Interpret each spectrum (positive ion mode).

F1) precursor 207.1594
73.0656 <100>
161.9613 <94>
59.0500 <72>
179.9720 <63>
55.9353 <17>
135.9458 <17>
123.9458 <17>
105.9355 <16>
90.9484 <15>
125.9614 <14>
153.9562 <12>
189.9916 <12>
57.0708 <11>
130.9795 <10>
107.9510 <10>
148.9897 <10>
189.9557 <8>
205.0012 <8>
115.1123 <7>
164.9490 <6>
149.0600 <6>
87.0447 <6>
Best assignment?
Likely formula C10H22O4 ([M+H]+, ion C10H23O4+). Some main peaks are unassigned, so the spectrum may be mixed. Retention 345 s.

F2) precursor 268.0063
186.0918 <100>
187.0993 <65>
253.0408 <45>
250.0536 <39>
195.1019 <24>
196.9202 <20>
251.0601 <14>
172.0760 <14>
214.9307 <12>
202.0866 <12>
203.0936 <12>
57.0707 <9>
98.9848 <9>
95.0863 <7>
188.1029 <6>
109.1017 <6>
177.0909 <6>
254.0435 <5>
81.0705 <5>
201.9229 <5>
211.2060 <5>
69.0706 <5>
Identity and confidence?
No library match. Formula: undetermined. Small ions: 57.0707 C4H9+. Retention 345 s.

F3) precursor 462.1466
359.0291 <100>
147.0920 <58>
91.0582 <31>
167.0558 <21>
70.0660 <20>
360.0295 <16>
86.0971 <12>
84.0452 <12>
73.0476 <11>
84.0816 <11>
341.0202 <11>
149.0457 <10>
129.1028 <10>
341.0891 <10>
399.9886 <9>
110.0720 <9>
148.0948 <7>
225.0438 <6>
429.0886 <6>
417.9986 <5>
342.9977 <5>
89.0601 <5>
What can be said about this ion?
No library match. Formula: undetermined. Small ions: 147.0920 C9H11N2+, 129.1028 C6H13N2O+, 110.0720 C5H8N3+, 89.0601 C4H9O2+, 86.0971 C5H12N+, 84.0816 C5H10N+, 84.0452 C4H6NO+, 70.0660 C4H8N+. Retention 345 s.

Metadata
Source given for the study: environmental samples
Method: amino acid targeted analysis
Material: fracking fluid
Study: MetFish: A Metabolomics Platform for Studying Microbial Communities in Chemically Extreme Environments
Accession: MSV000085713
